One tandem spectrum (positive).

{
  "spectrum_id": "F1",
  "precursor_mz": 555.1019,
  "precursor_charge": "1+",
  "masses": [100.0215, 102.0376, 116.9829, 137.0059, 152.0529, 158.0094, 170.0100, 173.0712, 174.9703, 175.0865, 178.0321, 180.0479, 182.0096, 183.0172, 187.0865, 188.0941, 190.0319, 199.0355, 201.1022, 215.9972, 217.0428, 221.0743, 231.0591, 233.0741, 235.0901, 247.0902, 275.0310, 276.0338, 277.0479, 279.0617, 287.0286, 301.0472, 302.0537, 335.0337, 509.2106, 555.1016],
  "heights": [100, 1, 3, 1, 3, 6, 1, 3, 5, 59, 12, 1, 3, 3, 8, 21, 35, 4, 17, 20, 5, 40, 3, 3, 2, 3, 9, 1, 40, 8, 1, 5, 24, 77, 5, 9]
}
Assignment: Ranked ion formulas (unconfirmed): C21H23N4O12S+, score 0.17. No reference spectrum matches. Eluted at 4.9 min.

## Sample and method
Species: Pseudomonas
Acquired on: Q Exactive
Fraction: 5
Study: Fractions Pseudomonas
MassIVE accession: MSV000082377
